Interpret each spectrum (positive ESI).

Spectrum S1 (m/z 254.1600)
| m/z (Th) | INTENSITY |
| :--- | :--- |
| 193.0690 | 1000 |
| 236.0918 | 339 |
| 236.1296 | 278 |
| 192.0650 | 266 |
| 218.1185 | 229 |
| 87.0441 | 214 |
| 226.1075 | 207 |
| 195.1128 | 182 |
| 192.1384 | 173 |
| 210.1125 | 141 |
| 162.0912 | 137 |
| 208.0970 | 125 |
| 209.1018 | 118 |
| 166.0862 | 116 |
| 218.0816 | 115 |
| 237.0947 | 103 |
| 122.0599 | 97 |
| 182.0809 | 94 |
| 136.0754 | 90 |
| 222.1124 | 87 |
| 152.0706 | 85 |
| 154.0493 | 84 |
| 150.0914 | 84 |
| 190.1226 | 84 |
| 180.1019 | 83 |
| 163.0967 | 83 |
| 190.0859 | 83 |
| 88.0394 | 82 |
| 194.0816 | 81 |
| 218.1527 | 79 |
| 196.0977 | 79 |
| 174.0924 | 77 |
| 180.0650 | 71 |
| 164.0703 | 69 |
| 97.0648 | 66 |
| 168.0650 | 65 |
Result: Best ion formula, uncertain: C10H24NO6+. This ion alone may not settle the call. Eluted at 0.6 min.

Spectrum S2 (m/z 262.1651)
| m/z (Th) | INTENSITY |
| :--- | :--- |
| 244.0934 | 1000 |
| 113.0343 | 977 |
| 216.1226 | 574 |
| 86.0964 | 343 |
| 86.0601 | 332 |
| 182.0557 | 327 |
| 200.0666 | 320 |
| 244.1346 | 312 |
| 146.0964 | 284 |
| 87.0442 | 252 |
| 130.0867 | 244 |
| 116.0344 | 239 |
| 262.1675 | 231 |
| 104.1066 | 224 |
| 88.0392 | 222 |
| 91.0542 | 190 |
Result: Best ion formula, uncertain: C12H24NO5+. A better scan would help confirm this. Eluted at 0.6 min.

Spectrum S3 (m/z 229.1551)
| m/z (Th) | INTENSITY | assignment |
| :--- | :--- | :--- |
| 167.0702 | 1000 |  |
| 229.1548 | 893 | precursor |
| 116.0706 | 615 | C5H10NO2+ |
| 86.0965 | 480 | C5H12N+ |
| 183.1489 | 95 | C10H19N2O+ (loss of CH2O2) |
| 123.0438 | 39 |  |
| 149.0595 | 36 |  |
| 142.0860 | 34 |  |
| 201.0432 | 34 |  |
| 95.0492 | 33 |  |
| 109.0648 | 32 |  |
| 219.0540 | 27 |  |
| 121.0643 | 24 |  |
| 111.0804 | 23 |  |
| 139.0752 | 22 |  |
| 203.0592 | 21 |  |
| 201.0874 | 21 |  |
| 123.0802 | 21 |  |
Result: Ion C11H21N2O3+, likely [M+H]+ of C11H20N2O3; structure open. Likely class: Carboxylic acids and derivatives. Estimated probability 0.96. Eluted at 0.7 min.

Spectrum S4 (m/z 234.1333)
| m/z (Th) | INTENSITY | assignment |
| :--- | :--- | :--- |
| 144.1020 | 1000 | C7H14NO2+ (loss of C3H6O3) |
| 216.1382 | 586 |  |
| 188.1277 | 424 | C9H18NO3+ (loss of CH2O2) |
| 216.1021 | 415 |  |
| 91.0541 | 412 | C7H7+ |
| 229.0014 | 352 |  |
| 142.0865 | 243 | C7H12NO2+ (loss of C3H8O3) |
| 174.1124 | 229 | C8H16NO3+ (loss of C2H4O2) |
| 113.0597 | 217 | C6H9O2+ |
| 174.0902 | 180 |  |
| 85.0283 | 165 | C4H5O2+ |
| 98.0965 | 154 | C6H12N+ |
| 75.0636 | 139 |  |
| 176.1069 | 135 |  |
| 190.0725 | 130 |  |
| 163.0390 | 127 |  |
| 199.0956 | 119 | C10H15O4+ (loss of H2O + NH3) |
| 88.0392 | 119 | C3H6NO2+ |
| 142.1229 | 108 | C8H16NO+ (loss of C2H4O4) |
| 148.1100 | 103 |  |
| 129.0907 | 103 | C7H13O2+ |
| 84.0446 | 101 | C4H6NO+ |
| 188.1086 | 98 |  |
| 164.1058 | 97 |  |
| 83.0492 | 97 | C5H7O+ |
| 108.9922 | 93 |  |
Result: [M+H]+ of C10H19NO5; a weak lead is CC(C)CC(NC(C(=O)O)C(C)O)C(=O)O or something close to it. Estimated probability 0.56. Eluted at 0.7 min.
Candidates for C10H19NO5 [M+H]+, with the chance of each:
- CC(C)CC(NC(C(=O)O)C(C)O)C(=O)O, p=0.56
- CC(C)CC(NCCC(O)C(=O)O)C(=O)O, p=0.06
- CCC(C)C(NC(C(=O)O)C(C)O)C(=O)O (in silico), p=0.03
- not listed, p=0.35

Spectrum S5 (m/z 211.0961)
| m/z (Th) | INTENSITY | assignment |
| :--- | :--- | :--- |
| 167.0703 | 1000 | C9H11O3+ (loss of C2H4O) |
| 149.0598 | 331 | C9H9O2+ (loss of C2H6O2) |
| 181.0859 | 286 | C10H13O3+ (loss of CH2O) |
| 211.0948 | 177 | precursor |
| 121.0648 | 139 | C8H9O+ (loss of C3H6O3) |
| 93.0699 | 73 | C7H9+ |
| 161.0596 | 48 | C10H9O2+ (loss of CH6O2) |
| 166.0627 | 47 |  |
| 91.0542 | 42 | C7H7+ |
| 193.0850 | 36 |  |
| 103.0541 | 32 |  |
| 95.0491 | 30 |  |
| 133.0650 | 26 |  |
| 123.0441 | 25 |  |
| 105.0700 | 23 |  |
Result: Best ion formula, uncertain: C11H15O4+. A better scan would help confirm this. Estimated probability 0.79. Eluted at 0.8 min.

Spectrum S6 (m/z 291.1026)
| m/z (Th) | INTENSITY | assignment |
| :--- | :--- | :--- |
| 145.0317 | 1000 | C6H9O2S+ |
| 84.0445 | 336 | C4H6NO+ |
| 139.0389 | 194 | C7H7O3+ |
| 162.0583 | 127 | C6H12NO2S+ |
| 130.0500 | 105 | C5H8NO3+ |
| 123.0439 | 104 | C7H7O2+ |
| 291.0993 | 48 | precursor |
| 147.0440 | 47 | C9H7O2+ |
| 228.0682 | 34 |  |
| 207.0648 | 32 |  |
| 165.0545 | 30 |  |
| 86.0599 | 20 |  |
Result: [M+H]+ of C11H18N2O5S; a weak lead is Glutamyl-S-allylcysteine, C=CCSCC(NC(=O)CCC(N)C(=O)O)C(=O)O or something close to it. Estimated probability 0.66. Eluted at 0.8 min.
Candidates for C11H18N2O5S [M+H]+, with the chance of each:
- Glutamyl-S-allylcysteine, C=CCSCC(NC(=O)CCC(N)C(=O)O)C(=O)O, p=0.14
- CC=CSCC(NC(=O)CCC(N)C(=O)O)C(=O)O, p=0.11
- not listed, p=0.75

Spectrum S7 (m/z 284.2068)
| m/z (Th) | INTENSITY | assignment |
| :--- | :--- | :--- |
| 239.1488 | 1000 | C10H23O6+ (loss of C2H7N) |
| 89.0597 | 865 | C4H9O2+ |
| 133.0859 | 682 | C6H13O3+ |
| 177.1120 | 105 |  |
| 151.0966 | 64 | C6H15O4+ |
| 195.1230 | 55 | C8H19O5+ (loss of C4H11NO) |
| 243.0311 | 28 |  |
| 284.2078 | 23 | precursor |
| 87.0441 | 22 |  |
Result: Tentatively 3,6,9,12,15-Pentaoxaheptadecan-1-ol, CCOCCOCCOCCOCCOCCO (C12H26O6, [M+NH4]+). Estimated probability 0.55. Eluted at 0.9 min.
Candidates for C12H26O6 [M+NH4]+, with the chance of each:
- 3,6,9,12,15-Pentaoxaheptadecan-1-ol, CCOCCOCCOCCOCCOCCO, p=0.55
- not listed, p=0.45

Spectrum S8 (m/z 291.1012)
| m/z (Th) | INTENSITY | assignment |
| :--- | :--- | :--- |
| 145.0317 | 1000 | C6H9O2S+ |
| 84.0445 | 361 | C4H6NO+ |
| 162.0583 | 295 | C6H12NO2S+ |
| 130.0499 | 134 | C5H8NO3+ |
| 116.0528 | 80 | C5H10NS+ |
| 99.0263 | 76 | C5H7S+ |
| 291.1007 | 55 | precursor |
| 170.0811 | 37 |  |
| 228.0690 | 25 |  |
| 182.0633 | 24 |  |
| 274.0743 | 24 |  |
Result: Tentatively CC=CSCC(NC(=O)CCC(N)C(=O)O)C(=O)O (C11H18N2O5S, [M+H]+). Estimated probability 0.66. Eluted at 1.0 min.
Candidates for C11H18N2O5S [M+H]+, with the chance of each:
- CC=CSCC(NC(=O)CCC(N)C(=O)O)C(=O)O, p=0.66
- not listed, p=0.34

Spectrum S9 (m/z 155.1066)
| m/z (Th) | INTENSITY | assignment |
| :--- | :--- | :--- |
| 155.1066 | 1000 | precursor |
| 97.0648 | 794 | C6H9O+ (loss of C3H6O) |
| 113.9637 | 683 |  |
| 99.0440 | 598 | C5H7O2+ (loss of C4H8) |
| 109.0648 | 380 | C7H9O+ (loss of C2H6O) |
| 95.0855 | 370 | C7H11+ (loss of C2H4O2) |
| 111.0440 | 349 | C6H7O2+ (loss of C3H8) |
| 131.9742 | 330 |  |
| 95.0492 | 324 | C6H7O+ (loss of C3H8O) |
| 81.0700 | 226 | C6H9+ (loss of C3H6O2) |
| 137.0962 | 213 | C9H13O+ (loss of H2O) |
| 109.1012 | 185 | C8H13+ (loss of CH2O2) |
| 85.0649 | 172 | C5H9O+ (loss of C4H6O) |
| 137.0598 | 167 |  |
| 93.0699 | 136 | C7H9+ (loss of C2H6O2) |
| 90.9477 | 118 |  |
| 111.0804 | 93 | C7H11O+ (loss of C2H4O) |
| 127.0753 | 77 | C7H11O2+ (loss of C2H4) |
| 79.0544 | 76 | C6H7+ (loss of C3H8O2) |
| 83.0493 | 71 | C5H7O+ (loss of C4H8O) |
| 113.0596 | 69 | C6H9O2+ (loss of C3H6) |
| 137.0234 | 69 |  |
| 129.0545 | 64 |  |
| 107.0854 | 54 | C8H11+ (loss of CH4O2) |
| 91.0543 | 47 | C7H7+ (loss of C2H8O2) |
| 119.0855 | 43 | C9H11+ (loss of 2 H2O) |
| 97.0284 | 41 | C5H5O2+ (loss of C4H10) |
| 140.0468 | 36 |  |
| 123.0444 | 35 |  |
| 85.0284 | 29 |  |
| 127.0388 | 28 |  |
| 119.0493 | 27 |  |
| 125.0960 | 27 |  |
| 113.0792 | 25 |  |
| 109.0287 | 20 |  |
| 114.0913 | 19 |  |
Result: Ion C9H15O2+, likely [M+H]+ of C9H14O2; structure open. Estimated probability 0.85. Eluted at 1.0 min.

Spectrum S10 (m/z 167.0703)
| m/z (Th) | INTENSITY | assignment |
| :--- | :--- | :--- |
| 149.0597 | 1000 | C9H9O2+ (loss of H2O) |
| 167.0702 | 875 | precursor |
| 150.0913 | 692 |  |
| 109.0648 | 608 | C7H9O+ (loss of C2H2O2) |
| 139.0389 | 474 | C7H7O3+ (loss of C2H4) |
| 107.0855 | 470 |  |
| 108.0443 | 467 |  |
| 125.0597 | 385 | C7H9O2+ (loss of C2H2O) |
| 149.0961 | 362 |  |
| 125.0960 | 349 |  |
| 121.0648 | 328 | C8H9O+ (loss of CH2O2) |
| 149.0234 | 315 |  |
| 93.0699 | 242 | C7H9+ (loss of C2H2O3) |
| 81.0700 | 219 | C6H9+ (loss of C3H2O3) |
| 123.0804 | 198 | C8H11O+ (loss of CO2) |
| 121.1011 | 193 |  |
| 97.0284 | 173 | C5H5O2+ (loss of C4H6O) |
| 91.0542 | 167 | C7H7+ (loss of C2H4O3) |
| 139.0752 | 152 | C8H11O2+ (loss of CO) |
| 95.0492 | 143 | C6H7O+ (loss of C3H4O2) |
| 79.0544 | 141 | C6H7+ (loss of C3H4O3) |
| 97.0648 | 141 | C6H9O+ (loss of C3H2O2) |
| 111.0440 | 134 | C6H7O2+ (loss of C3H4O) |
| 131.0855 | 130 |  |
| 95.0855 | 112 | C7H11+ (loss of C2O3) |
| 97.1012 | 107 |  |
| 111.0804 | 97 | C7H11O+ (loss of C2O2) |
| 121.0284 | 92 | C7H5O2+ (loss of C2H6O) |
| 84.9598 | 86 |  |
| 107.0491 | 79 | C7H7O+ (loss of C2H4O2) |
| 83.0493 | 55 | C5H7O+ (loss of C4H4O2) |
| 141.0544 | 55 | C7H9O3+ (loss of C2H2) |
| 123.0438 | 52 | C7H7O2+ (loss of C2H4O) |
| 105.0699 | 48 | C8H9+ (loss of CH2O3) |
| 99.0440 | 47 | C5H7O2+ (loss of C4H4O) |
| 85.0649 | 41 | C5H9O+ (loss of C4H2O2) |
Result: Ion C9H11O3+, likely [M+H]+ of C9H10O3; structure open. Estimated probability 0.80. Eluted at 1.1 min.

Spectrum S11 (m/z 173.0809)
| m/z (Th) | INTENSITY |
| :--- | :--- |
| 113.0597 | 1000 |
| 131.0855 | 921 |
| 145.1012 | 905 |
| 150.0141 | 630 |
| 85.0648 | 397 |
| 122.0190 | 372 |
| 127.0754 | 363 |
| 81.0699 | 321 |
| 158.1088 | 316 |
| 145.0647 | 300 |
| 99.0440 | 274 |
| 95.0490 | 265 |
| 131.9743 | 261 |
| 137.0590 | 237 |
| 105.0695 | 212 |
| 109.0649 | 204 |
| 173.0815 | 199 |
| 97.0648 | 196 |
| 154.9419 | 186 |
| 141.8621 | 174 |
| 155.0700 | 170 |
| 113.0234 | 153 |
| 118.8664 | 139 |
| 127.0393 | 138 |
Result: Ion C8H13O4+, likely [M+H]+ of C8H12O4; structure open. Eluted at 1.1 min.

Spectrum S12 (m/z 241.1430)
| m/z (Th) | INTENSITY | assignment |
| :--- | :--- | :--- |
| 99.0442 | 1000 | C5H7O2+ |
| 153.0543 | 864 | C8H9O3+ (loss of C5H12O) |
| 195.0648 | 798 |  |
| 223.0932 | 607 |  |
| 109.0644 | 604 | C7H9O+ |
| 123.0804 | 555 | C8H11O+ |
| 165.0912 | 552 | C10H13O2+ (loss of C3H8O2) |
| 135.0803 | 534 | C9H11O+ |
| 95.0491 | 520 | C6H7O+ |
| 205.1222 | 516 | C13H17O2+ (loss of 2 H2O) |
| 223.1330 | 423 | C13H19O3+ (loss of H2O) |
| 183.1015 | 420 | C10H15O3+ (loss of C3H6O) |
| 181.0859 | 381 | C10H13O3+ (loss of C3H8O) |
| 163.1119 | 316 | C11H15O+ (loss of C2H6O3) |
| 107.0854 | 296 | C8H11+ |
| 223.0599 | 292 |  |
| 163.0752 | 280 | C10H11O2+ (loss of C3H10O2) |
| 205.0863 | 269 |  |
| 149.0960 | 268 | C10H13O+ (loss of C3H8O3) |
| 97.0648 | 268 | C6H9O+ |
| 125.0597 | 252 | C7H9O2+ |
| 119.0851 | 248 | C9H11+ |
| 111.0804 | 224 | C7H11O+ |
| 121.0648 | 220 | C8H9O+ |
| 179.1047 | 217 |  |
| 153.0909 | 211 | C9H13O2+ (loss of C4H8O2) |
| 167.0693 | 211 | C9H11O3+ (loss of C4H10O) |
| 84.9598 | 209 |  |
| 164.0468 | 208 |  |
| 93.0700 | 207 | C7H9+ |
| 163.0390 | 204 |  |
| 177.0907 | 199 | C11H13O2+ (loss of C2H8O2) |
| 151.0750 | 177 | C9H11O2+ (loss of C4H10O2) |
| 145.1008 | 170 | C11H13+ (loss of C2H8O4) |
| 105.0693 | 169 | C8H9+ |
| 79.0544 | 158 | C6H7+ |
Result: Best ion formula, uncertain: C13H21O4+. A better scan would help confirm this. Estimated probability 0.75. Eluted at 1.1 min.
Candidates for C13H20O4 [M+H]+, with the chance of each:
- tridecane-2,5,8,11-tetrone, CCC(=O)CCC(=O)CCC(=O)CCC(C)=O, p=0.06
- tridecane-2,5,8,12-tetrone, CC(=O)CCCC(=O)CCC(=O)CCC(C)=O, p=0.04
- tridecane-2,5,9,12-tetrone, CC(=O)CCC(=O)CCCC(=O)CCC(C)=O, p=0.04
- not listed, p=0.86

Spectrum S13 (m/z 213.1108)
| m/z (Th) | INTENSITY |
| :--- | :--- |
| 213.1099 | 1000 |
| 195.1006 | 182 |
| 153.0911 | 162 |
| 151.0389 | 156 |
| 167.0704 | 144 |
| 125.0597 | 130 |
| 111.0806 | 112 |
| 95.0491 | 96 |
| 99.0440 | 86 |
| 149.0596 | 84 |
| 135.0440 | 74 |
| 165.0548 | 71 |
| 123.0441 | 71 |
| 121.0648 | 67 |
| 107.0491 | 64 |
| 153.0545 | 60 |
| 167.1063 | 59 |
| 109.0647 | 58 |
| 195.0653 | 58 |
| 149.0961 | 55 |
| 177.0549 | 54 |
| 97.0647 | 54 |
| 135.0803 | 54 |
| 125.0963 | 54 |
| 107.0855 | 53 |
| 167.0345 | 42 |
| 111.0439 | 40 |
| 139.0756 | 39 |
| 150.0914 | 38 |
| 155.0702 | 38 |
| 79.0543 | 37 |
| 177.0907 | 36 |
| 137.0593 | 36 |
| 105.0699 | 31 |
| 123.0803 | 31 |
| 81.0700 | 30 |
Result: Losses from the precursor: H2O to 195.1006, 2 H2O to 177.0907, CH2O2 to 167.1063. Low-mass fragments fit 167.0704 C9H11O3+, 155.0702 C8H11O3+, 153.0911 C9H13O2+, 153.0545 C8H9O3+, 150.0914 C9H12NO+, 149.0961 C10H13O+, 139.0756 C8H11O2+, 135.0803 C9H11O+, 125.0963 C8H13O+, 125.0597 C7H9O2+, 123.0803 C8H11O+, 123.0441 C7H7O2+, 121.0648 C8H9O+, 111.0806 C7H11O+, 111.0439 C6H7O2+, 109.0647 C7H9O+, 107.0855 C8H11+, 107.0491 C7H7O+, 105.0699 C8H9+, 99.0440 C5H7O2+, 97.0647 C6H9O+, 95.0491 C6H7O+, 81.0700 C6H9+, 79.0543 C6H7+. Eluted at 1.1 min.

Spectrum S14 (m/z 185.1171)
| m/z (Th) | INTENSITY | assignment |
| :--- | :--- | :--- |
| 97.0648 | 1000 | C6H9O+ (loss of C4H8O2) |
| 153.0547 | 943 |  |
| 111.0804 | 868 | C7H11O+ (loss of C3H6O2) |
| 125.0597 | 662 | C7H9O2+ (loss of C3H8O) |
| 167.0700 | 434 |  |
| 95.0493 | 341 | C6H7O+ (loss of C4H10O2) |
| 139.0757 | 299 | C8H11O2+ (loss of C2H6O) |
| 99.0441 | 279 | C5H7O2+ (loss of C5H10O) |
| 125.0959 | 277 | C8H13O+ (loss of C2H4O2) |
| 154.0623 | 244 |  |
| 113.0596 | 219 | C6H9O2+ (loss of C4H8O) |
| 141.0547 | 214 | C7H9O3+ (loss of C3H8) |
| 142.0263 | 213 |  |
| 95.0856 | 206 | C7H11+ (loss of C3H6O3) |
| 167.1069 | 203 | C10H15O2+ (loss of H2O) |
| 139.0390 | 193 |  |
| 185.1168 | 192 | precursor |
| 123.0804 | 169 | C8H11O+ (loss of C2H6O2) |
| 157.0495 | 160 |  |
| 107.0855 | 141 | C8H11+ (loss of C2H6O3) |
| 121.0648 | 140 | C8H9O+ (loss of C2H8O2) |
| 93.0699 | 128 | C7H9+ (loss of C3H8O3) |
| 139.1118 | 128 | C9H15O+ (loss of CH2O2) |
| 84.9596 | 127 |  |
| 155.1063 | 126 | C9H15O2+ (loss of CH2O) |
| 79.0544 | 126 | C6H7+ |
| 111.0442 | 124 | C6H7O2+ (loss of C4H10O) |
| 123.0438 | 114 | C7H7O2+ (loss of C3H10O) |
| 143.0701 | 111 | C7H11O3+ (loss of C3H6) |
| 81.0701 | 111 | C6H9+ |
| 139.1231 | 106 |  |
| 101.0596 | 106 | C5H9O2+ (loss of C5H8O) |
| 121.1012 | 104 | C9H13+ (loss of CH2O2 + H2O) |
| 85.0648 | 104 | C5H9O+ |
| 109.0644 | 99 | C7H9O+ (loss of C3H8O2) |
| 149.0597 | 95 |  |
Result: Ion C10H17O3+, likely [M+H]+ of C10H16O3; structure open. Estimated probability 0.86. Eluted at 1.1 min.

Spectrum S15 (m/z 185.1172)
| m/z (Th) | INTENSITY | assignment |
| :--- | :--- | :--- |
| 99.0440 | 1000 | C5H7O2+ (loss of C5H10O) |
| 153.0546 | 904 |  |
| 125.0597 | 584 | C7H9O2+ (loss of C3H8O) |
| 111.0804 | 499 | C7H11O+ (loss of C3H6O2) |
| 115.0389 | 428 | C5H7O3+ (loss of C5H10) |
| 154.0628 | 298 |  |
| 97.0648 | 271 | C6H9O+ (loss of C4H8O2) |
| 167.0701 | 263 |  |
| 125.0960 | 262 | C8H13O+ (loss of C2H4O2) |
| 139.0753 | 246 | C8H11O2+ (loss of C2H6O) |
| 109.0649 | 193 | C7H9O+ (loss of C3H8O2) |
| 107.0856 | 186 | C8H11+ (loss of C2H6O3) |
| 167.1069 | 183 | C10H15O2+ (loss of H2O) |
| 141.0911 | 178 | C8H13O2+ (loss of C2H4O) |
| 185.1169 | 175 | precursor |
| 95.0491 | 156 | C6H7O+ (loss of C4H10O2) |
| 113.0597 | 148 | C6H9O2+ (loss of C4H8O) |
| 139.1115 | 138 | C9H15O+ (loss of CH2O2) |
| 121.1010 | 132 | C9H13+ (loss of CH2O2 + H2O) |
| 93.0699 | 124 | C7H9+ (loss of C3H8O3) |
| 84.9596 | 122 |  |
| 95.0856 | 120 | C7H11+ (loss of C3H6O3) |
| 79.0545 | 118 | C6H7+ |
| 149.0961 | 106 | C10H13O+ (loss of 2 H2O) |
| 101.0597 | 104 | C5H9O2+ (loss of C5H8O) |
| 111.0440 | 101 | C6H7O2+ (loss of C4H10O) |
| 85.0649 | 95 | C5H9O+ |
| 86.0966 | 92 |  |
| 121.0647 | 90 | C8H9O+ (loss of C2H8O2) |
| 81.0702 | 90 | C6H9+ |
| 83.0491 | 85 | C5H7O+ |
| 141.0543 | 83 | C7H9O3+ (loss of C3H8) |
| 139.0387 | 82 |  |
| 123.0802 | 77 | C8H11O+ (loss of C2H6O2) |
| 139.1224 | 68 |  |
| 100.0503 | 66 |  |
Result: Ion C10H17O3+, likely [M+H]+ of C10H16O3; structure open. Estimated probability 0.80. Eluted at 1.2 min.

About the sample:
Source given for the study: Homo sapiens
Acquired on: Q Exactive
Setting: house
Material: surface swab
Extract: ethanol
Dataset: Homechem LCMS data
